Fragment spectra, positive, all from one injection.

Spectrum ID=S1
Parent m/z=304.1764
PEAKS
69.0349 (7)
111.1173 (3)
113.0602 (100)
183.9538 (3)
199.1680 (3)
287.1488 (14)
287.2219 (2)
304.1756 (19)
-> [M+NH4]+ of C14H22O6, probably C=C(C)C(=O)OCCOCCOCCOC(=O)C(=C)C. Likely class: Carboxylic acids and derivatives. Estimated probability 0.79. Retention 749 s.
Assigned peaks: 113.0602 = C6H9O2+ (*CCOC(=O)C(=C)C) | 287.1488 = C14H23O6+ | 304.1756 = C14H26NO6+ precursor
Candidates for C14H22O6 [M+NH4]+, with the chance of each: 79% C=C(C)C(=O)OCCOCCOCCOC(=O)C(=C)C | 21% not listed

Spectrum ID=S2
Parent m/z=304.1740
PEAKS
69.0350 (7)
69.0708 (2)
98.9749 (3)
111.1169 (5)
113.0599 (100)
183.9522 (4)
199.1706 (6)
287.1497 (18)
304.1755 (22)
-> [M+NH4]+ of C14H22O6, probably C=C(C)C(=O)OCCOCCOCCOC(=O)C(=C)C. Likely class: Carboxylic acids and derivatives. Estimated probability 0.79. Retention 798 s.
Assigned peaks: 111.1169 = C8H15+ | 113.0599 = C6H9O2+ (*CCOC(=O)C(=C)C) | 199.1706 = C12H23O2+ | 287.1497 = C14H23O6+ | 304.1755 = C14H26NO6+ precursor
Candidates for C14H22O6 [M+NH4]+, with the chance of each: 79% C=C(C)C(=O)OCCOCCOCCOC(=O)C(=C)C | 21% not listed

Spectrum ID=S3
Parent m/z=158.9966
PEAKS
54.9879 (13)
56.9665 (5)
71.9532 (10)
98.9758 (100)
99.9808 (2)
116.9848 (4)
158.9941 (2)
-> Reads as inorganic or metal-containing ion. Estimated probability 0.80. Retention 1083 s.

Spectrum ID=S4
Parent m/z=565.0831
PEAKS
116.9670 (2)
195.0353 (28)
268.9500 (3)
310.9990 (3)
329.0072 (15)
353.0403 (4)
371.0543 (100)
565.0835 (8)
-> Candidate ion formulas, none certain: C27H22N2O8PS+ (score 0.13, explains 100%). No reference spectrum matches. Retention 685 s.

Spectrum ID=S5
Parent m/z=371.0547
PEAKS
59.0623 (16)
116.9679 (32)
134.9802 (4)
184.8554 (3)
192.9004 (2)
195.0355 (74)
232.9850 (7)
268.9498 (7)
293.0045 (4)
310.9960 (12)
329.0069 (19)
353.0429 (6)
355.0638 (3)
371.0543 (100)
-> Reads as metal adduct ion. Estimated probability 0.78. Retention 902 s.

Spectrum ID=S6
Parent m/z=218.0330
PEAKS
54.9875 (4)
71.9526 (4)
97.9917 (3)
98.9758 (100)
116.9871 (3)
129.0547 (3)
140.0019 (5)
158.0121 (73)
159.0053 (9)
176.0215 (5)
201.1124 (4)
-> Likely calcium adduct ion: CaC6H12NO5+. Estimated probability 0.62. Retention 842 s.

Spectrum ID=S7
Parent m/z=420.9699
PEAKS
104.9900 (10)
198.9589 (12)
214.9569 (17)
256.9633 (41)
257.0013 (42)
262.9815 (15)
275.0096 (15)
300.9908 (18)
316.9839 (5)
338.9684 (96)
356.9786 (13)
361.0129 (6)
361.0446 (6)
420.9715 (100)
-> Reads as inorganic or metal-containing ion. Estimated probability 0.80. Retention 1068 s.

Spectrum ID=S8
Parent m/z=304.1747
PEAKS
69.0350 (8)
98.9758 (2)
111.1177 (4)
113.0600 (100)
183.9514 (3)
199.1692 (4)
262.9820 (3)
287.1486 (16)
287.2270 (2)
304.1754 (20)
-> [M+NH4]+ of C14H22O6, probably C=C(C)C(=O)OCCOCCOCCOC(=O)C(=C)C. Likely class: Carboxylic acids and derivatives. Estimated probability 0.79. Retention 869 s.
Assigned peaks: 111.1177 = C8H15+ | 113.0600 = C6H9O2+ (*CCOC(=O)C(=C)C) | 199.1692 = C12H23O2+ | 287.1486 = C14H23O6+ | 304.1754 = C14H26NO6+ precursor
Candidates for C14H22O6 [M+NH4]+, with the chance of each: 79% C=C(C)C(=O)OCCOCCOCCOC(=O)C(=C)C | 21% not listed

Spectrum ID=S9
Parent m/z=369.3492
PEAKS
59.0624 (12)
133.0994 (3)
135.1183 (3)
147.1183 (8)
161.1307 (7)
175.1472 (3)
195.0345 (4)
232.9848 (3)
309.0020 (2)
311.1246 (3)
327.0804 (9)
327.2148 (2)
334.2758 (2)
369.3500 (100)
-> Ion formula probably C27H45+. The call may need more than this one scan. Retention 839 s.

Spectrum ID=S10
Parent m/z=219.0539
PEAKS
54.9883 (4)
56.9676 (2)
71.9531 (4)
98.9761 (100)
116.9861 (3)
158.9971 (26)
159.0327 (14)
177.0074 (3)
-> Reads as metal adduct ion. Estimated probability 0.60. Retention 1089 s.

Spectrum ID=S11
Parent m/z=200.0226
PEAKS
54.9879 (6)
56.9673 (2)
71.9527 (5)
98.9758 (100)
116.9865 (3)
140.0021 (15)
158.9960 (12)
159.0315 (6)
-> Likely calcium adduct ion: CaC6H10NO4+. Estimated probability 0.80. Retention 1084 s.

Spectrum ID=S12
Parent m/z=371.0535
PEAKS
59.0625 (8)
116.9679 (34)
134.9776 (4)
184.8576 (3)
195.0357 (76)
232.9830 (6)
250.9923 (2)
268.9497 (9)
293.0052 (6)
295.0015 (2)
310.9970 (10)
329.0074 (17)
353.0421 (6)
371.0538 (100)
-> Reads as metal adduct ion. Estimated probability 0.78. Retention 1071 s.

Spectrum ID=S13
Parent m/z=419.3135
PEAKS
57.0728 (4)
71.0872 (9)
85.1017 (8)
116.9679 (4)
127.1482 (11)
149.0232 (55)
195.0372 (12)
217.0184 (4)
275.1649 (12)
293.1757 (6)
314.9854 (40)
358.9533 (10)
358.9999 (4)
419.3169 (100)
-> [M+H]+ of C26H42O4; probably Diisononyl phthalate, CC(C)CCCCCCOC(=O)c1ccccc1C(=O)OCCCCCCC(C)C or a near isomer. Estimated probability 0.85. Retention 967 s.
Assigned peaks: 85.1017 = C6H13+ | 127.1482 = C9H19+ | 149.0232 = C8H5O3+ | 275.1649 = C17H23O3+ | 293.1757 = C17H25O4+ | 419.3169 = C26H43O4+ precursor
Candidates for C26H42O4 [M+H]+, with the chance of each: 26% Diisononyl phthalate, CC(C)CCCCCCOC(=O)c1ccccc1C(=O)OCCCCCCC(C)C | 7% Bis(3,5,5-trimethylhexyl) phthalate, CC(CCOC(=O)c1ccccc1C(=O)OCCC(C)CC(C)(C)C)CC(C)(C)C | 4% Dinonyl phthalate, CCCCCCCCCOC(=O)c1ccccc1C(=O)OCCCCCCCCC | 63% not listed

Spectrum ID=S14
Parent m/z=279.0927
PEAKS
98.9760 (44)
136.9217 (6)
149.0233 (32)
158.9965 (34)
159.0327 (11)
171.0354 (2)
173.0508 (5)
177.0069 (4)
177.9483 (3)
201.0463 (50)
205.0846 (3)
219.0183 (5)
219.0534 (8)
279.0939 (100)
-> [M+H]+ of C18H15OP: Triphenylphosphine oxide, O=P(c1ccccc1)(c1ccccc1)c1ccccc1, or an isomer much like it. Retention 1077 s.

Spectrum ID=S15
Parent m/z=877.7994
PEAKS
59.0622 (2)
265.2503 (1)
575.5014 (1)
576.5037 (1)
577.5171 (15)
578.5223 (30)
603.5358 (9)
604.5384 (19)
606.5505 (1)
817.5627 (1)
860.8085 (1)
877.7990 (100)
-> Ion formula probably C55H106NO6+. The selected precursor is its M+1 isotope peak. Retention 917 s.

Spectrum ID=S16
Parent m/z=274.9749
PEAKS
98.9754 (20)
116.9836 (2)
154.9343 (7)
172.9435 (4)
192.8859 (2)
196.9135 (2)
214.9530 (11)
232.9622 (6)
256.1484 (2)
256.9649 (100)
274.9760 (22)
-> Reads as inorganic or metal-containing ion. Estimated probability 0.80. Retention 1084 s.

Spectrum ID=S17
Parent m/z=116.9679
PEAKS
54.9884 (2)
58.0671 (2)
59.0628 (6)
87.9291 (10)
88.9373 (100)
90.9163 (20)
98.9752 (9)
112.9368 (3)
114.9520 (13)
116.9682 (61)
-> Reads as inorganic or metal-containing ion. Estimated probability 0.80. Retention 695 s.

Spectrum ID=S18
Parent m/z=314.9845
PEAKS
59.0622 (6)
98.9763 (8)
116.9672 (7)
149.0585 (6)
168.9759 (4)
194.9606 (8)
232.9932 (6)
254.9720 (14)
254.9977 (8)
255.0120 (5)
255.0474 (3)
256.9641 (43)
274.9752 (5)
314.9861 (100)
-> Reads as metal adduct ion. Estimated probability 0.50. Retention 1040 s.

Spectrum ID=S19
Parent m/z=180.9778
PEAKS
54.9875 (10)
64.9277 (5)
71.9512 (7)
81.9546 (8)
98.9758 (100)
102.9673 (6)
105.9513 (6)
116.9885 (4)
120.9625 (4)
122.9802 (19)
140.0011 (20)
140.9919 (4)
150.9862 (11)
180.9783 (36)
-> Reads as inorganic or metal-containing ion. Estimated probability 0.80. Retention 1067 s.

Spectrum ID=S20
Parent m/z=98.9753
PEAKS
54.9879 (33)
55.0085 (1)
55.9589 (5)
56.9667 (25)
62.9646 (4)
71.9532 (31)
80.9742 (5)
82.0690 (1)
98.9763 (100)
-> Reads as inorganic or metal-containing ion. Estimated probability 0.80. Retention 1066 s.

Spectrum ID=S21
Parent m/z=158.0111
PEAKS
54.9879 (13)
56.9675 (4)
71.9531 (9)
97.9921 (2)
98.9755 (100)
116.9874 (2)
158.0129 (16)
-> Reads as inorganic or metal-containing ion. Estimated probability 0.80. Retention 705 s.

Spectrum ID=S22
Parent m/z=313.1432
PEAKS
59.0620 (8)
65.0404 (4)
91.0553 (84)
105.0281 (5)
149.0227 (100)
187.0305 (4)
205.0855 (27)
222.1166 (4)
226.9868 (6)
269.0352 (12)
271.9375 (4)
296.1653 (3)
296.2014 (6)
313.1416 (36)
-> Ion formula probably C19H21O4+. The call may need more than this one scan. Estimated probability 0.61. Retention 978 s.
Assigned peaks: 91.0553 = C7H7+ | 149.0227 = C8H5O3+ | 205.0855 = C12H13O3+ | 313.1416 = C19H21O4+ precursor
Candidates for C19H20O4 [M+H]+, with the chance of each: 48% Benzyl butyl phthalate, CCCCOC(=O)c1ccccc1C(=O)OCc1ccccc1 | 52% not listed

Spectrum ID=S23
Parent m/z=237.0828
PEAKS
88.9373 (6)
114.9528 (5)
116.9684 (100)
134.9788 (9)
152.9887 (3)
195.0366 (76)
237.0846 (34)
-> Likely calcium adduct ion: CaC8H21O3S+. Estimated probability 0.93. Retention 699 s.

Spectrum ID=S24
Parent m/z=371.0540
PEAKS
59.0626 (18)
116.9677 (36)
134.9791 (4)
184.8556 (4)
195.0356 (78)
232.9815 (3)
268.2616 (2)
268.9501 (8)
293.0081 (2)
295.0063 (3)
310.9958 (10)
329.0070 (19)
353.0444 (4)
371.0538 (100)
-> Reads as metal adduct ion. Estimated probability 0.78. Retention 752 s.

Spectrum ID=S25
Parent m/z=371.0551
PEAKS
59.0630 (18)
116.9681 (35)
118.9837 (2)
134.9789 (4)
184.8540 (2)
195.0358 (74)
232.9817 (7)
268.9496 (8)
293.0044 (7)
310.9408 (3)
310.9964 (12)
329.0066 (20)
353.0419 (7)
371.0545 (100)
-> Reads as metal adduct ion. Estimated probability 0.78. Retention 1027 s.

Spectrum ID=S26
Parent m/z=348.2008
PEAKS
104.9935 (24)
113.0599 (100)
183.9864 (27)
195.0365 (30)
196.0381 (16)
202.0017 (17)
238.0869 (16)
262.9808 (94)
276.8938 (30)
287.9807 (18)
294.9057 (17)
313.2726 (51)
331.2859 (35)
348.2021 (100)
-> Ion formula probably C16H30NO7+. Retention 942 s.

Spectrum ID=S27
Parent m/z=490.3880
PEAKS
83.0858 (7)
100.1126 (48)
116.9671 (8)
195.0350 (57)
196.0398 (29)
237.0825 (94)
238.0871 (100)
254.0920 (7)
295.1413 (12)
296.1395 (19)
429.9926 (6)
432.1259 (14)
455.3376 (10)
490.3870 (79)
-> By mass alone: 100.1126 C6H14N+, 83.0858 C6H11+. No formula scored well. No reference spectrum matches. Retention 738 s.

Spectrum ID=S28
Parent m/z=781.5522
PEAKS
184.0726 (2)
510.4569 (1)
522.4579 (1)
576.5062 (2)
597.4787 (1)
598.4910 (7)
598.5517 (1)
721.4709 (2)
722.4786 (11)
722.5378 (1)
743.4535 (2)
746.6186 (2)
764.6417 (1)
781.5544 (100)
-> Losses from the precursor: C3H9N to 722.4786. No formula scored well. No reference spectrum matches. Retention 744 s.

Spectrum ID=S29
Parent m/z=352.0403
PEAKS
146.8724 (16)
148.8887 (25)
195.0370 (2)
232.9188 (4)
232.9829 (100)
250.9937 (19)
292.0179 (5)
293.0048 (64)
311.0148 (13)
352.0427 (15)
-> Candidate ion formulas, none certain: C9H16NNaO10P+ (score 0.20, explains 65%). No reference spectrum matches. Retention 1021 s.

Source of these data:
Organism: Homo sapiens
Sample metadata: material: fasted plasma; clinical group: healthy control; method: positive mode QTOF
Project: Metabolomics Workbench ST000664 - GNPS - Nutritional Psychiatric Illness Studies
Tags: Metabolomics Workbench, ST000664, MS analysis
